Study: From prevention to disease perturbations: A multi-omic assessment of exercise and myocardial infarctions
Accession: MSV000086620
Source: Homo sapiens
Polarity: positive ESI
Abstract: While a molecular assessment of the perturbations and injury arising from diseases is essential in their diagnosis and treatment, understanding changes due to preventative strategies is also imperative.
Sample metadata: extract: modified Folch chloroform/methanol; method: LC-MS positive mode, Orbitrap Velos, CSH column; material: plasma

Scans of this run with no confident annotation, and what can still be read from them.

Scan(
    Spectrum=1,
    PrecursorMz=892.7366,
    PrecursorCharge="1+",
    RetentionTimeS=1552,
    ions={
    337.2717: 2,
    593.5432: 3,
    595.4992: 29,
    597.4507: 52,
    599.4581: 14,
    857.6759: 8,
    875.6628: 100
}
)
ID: Tentative composition C57H98NO6+. Some main peaks are unassigned, so the spectrum may be mixed.

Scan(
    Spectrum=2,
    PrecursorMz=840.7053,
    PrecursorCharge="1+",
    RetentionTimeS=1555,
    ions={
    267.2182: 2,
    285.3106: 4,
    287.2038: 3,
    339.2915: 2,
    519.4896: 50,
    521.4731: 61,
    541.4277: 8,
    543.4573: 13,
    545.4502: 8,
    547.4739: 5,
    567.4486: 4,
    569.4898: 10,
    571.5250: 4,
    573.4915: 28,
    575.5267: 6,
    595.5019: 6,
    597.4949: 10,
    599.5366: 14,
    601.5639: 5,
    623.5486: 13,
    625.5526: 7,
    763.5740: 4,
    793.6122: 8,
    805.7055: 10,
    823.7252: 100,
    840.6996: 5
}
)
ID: Tentative composition C53H94NO6+.

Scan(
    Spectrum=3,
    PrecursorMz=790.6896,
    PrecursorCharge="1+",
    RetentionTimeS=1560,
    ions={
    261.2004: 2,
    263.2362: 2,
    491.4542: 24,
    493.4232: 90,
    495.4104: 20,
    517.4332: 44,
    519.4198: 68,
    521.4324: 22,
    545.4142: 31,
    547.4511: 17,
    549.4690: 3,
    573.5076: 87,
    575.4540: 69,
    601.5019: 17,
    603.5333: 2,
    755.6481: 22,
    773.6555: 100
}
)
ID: The ion is C49H92NO6+.

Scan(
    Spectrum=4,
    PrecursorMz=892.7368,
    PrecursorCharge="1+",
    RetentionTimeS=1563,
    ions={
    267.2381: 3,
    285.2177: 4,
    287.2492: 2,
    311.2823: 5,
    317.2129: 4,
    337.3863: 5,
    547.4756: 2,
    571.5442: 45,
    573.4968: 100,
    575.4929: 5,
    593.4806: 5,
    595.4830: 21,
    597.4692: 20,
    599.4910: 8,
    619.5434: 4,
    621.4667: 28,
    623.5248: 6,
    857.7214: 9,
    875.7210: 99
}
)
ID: The ion is C57H98NO6+.

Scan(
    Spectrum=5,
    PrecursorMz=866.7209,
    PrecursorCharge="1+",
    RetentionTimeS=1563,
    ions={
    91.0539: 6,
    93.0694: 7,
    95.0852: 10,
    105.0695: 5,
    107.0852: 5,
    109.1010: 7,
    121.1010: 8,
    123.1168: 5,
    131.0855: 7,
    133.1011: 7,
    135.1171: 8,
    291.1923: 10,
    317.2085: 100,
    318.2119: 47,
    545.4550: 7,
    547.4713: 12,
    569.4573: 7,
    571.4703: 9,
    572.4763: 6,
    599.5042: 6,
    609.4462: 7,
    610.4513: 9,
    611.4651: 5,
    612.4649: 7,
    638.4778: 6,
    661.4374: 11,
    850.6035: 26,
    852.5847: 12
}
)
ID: Tentative composition C55H96NO6+. A better scan would help confirm this.

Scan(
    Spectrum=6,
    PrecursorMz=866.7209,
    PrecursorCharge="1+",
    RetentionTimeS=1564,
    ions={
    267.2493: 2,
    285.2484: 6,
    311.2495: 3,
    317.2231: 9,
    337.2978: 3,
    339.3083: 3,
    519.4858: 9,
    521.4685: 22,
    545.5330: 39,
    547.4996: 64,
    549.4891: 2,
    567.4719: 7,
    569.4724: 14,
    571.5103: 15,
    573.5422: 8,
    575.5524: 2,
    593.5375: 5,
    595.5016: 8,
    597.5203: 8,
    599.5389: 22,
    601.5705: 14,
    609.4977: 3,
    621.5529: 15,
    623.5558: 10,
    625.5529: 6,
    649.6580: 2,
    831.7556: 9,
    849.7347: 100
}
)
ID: Tentative composition C55H96NO6+.

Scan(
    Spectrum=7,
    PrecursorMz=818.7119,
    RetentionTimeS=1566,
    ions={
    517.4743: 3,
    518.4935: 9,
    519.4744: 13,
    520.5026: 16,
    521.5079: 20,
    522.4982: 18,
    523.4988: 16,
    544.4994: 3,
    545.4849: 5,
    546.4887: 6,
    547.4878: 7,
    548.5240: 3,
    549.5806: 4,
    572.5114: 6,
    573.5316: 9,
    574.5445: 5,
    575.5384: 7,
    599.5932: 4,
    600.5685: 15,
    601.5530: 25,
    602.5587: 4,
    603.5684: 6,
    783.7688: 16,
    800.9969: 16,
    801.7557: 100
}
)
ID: Tentative composition C51H94NO6+. The selected precursor is its M+2 isotope peak.

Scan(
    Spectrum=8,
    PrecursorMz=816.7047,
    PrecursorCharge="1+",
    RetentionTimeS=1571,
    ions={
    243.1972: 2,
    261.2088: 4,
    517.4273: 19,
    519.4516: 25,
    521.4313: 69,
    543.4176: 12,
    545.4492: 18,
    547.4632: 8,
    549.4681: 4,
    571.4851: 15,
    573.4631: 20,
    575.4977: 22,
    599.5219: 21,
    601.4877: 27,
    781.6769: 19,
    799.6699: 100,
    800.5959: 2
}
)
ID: The ion is C51H94NO6+.

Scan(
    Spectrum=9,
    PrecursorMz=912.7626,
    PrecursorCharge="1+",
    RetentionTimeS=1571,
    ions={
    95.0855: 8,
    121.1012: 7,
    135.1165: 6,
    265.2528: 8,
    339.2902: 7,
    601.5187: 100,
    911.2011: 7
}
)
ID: Tentative composition C57H102NO7+.
Peaks:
- 95.0855 = C7H11+
- 121.1012 = C9H13+
- 135.1165 = C10H15+
- 265.2528 = C18H33O+
- 339.2902 = C21H39O3+
- 601.5187 = C39H69O4+

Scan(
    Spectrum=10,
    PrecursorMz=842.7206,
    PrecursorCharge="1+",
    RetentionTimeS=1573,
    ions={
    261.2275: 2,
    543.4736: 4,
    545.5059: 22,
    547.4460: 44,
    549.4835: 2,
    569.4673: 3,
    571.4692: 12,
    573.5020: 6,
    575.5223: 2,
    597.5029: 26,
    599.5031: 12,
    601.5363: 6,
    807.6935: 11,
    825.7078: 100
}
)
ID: Tentative composition C53H96NO6+. Some main peaks are unassigned, so the spectrum may be mixed.

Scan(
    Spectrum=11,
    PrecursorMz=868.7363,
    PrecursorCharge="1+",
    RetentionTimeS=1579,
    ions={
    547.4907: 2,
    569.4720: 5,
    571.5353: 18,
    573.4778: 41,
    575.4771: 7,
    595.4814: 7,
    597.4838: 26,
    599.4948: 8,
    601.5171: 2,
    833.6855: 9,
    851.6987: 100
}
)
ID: Tentative composition C55H98NO6+. A better scan would help confirm this.

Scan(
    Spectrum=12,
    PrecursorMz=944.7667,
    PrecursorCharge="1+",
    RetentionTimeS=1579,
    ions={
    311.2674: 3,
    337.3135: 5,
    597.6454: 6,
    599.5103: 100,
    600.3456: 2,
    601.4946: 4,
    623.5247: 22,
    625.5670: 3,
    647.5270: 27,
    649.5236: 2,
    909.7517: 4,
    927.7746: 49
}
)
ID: Tentative composition C61H102NO6+.
Peaks:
- 623.5247 = C38H71O6+
- 647.5270 = C43H69NO3+•

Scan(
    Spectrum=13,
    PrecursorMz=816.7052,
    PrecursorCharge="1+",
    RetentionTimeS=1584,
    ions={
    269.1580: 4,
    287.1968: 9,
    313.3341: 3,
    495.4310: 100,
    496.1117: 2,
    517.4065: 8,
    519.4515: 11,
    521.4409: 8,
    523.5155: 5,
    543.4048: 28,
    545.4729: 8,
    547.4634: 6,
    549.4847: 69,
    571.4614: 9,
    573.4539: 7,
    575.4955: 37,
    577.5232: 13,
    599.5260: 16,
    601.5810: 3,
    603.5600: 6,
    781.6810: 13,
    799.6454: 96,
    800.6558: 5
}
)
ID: Tentative composition C51H94NO6+.

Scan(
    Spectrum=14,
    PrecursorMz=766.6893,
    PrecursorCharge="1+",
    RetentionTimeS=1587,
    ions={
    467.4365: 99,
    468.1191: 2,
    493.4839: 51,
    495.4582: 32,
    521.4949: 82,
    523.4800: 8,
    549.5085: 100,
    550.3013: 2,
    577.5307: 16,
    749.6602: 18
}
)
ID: Tentative composition C47H92NO6+.

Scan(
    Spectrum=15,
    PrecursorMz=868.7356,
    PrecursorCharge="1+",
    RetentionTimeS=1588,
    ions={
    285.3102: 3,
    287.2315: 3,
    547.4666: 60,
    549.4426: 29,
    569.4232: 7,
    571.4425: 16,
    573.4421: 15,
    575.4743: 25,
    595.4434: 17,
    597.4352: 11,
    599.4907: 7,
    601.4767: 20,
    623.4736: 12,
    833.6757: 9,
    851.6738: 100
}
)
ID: Tentative composition C55H98NO6+. Some main peaks are unassigned, so the spectrum may be mixed.

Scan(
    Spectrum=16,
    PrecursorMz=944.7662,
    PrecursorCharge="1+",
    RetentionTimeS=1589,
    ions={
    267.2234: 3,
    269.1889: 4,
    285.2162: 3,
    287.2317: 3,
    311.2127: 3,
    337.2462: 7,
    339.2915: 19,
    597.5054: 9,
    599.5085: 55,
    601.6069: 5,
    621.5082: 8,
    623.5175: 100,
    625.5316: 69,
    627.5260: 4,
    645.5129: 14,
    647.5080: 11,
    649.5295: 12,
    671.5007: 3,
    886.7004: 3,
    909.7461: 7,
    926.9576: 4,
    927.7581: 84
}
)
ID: Likely formula C61H98O6 ([M+NH4]+, ion C61H102NO6+). Likely class: Glycerolipids. A better scan would help confirm this.
Peaks:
- 339.2915 = C24H37N+•
- 621.5082 = C38H69O6+
- 623.5175 = C45H67O+
- 625.5316 = C45H69O+
- 645.5129 = C43H67NO3+•
- 649.5295 = C39H71NO6+•

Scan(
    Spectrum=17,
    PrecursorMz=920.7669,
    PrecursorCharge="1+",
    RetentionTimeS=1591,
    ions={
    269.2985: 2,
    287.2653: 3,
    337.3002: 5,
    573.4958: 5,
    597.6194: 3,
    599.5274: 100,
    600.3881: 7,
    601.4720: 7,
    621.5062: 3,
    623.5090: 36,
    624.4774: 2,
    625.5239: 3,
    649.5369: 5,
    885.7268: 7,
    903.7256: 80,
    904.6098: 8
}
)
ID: Tentative composition C59H102NO6+. A better scan would help confirm this.
Peaks:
- 599.5274 = C39H69NO3+•
- 623.5090 = C37H69NO6+•
- 649.5369 = C40H73O6+

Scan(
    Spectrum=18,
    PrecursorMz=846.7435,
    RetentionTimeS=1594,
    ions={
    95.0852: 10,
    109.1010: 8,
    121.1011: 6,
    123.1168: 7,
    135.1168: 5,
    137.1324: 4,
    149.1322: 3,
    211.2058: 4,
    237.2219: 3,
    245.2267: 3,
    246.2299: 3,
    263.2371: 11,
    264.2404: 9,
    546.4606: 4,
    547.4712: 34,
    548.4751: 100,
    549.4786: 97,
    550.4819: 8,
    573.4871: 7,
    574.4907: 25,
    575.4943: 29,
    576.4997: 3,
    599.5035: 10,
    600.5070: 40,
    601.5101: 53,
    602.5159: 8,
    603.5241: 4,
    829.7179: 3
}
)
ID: The ion is C53H98NO6+. The selected precursor is its M+2 isotope peak.

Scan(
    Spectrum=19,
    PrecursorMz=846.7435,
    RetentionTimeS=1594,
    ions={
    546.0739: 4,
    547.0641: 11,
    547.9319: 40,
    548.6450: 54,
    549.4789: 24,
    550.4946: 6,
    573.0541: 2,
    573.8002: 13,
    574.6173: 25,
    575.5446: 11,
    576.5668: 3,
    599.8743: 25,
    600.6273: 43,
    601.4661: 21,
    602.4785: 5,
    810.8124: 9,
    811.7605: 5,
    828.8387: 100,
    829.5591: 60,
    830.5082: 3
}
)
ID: Tentative composition C53H98NO6+. The selected precursor is its M+2 isotope peak.
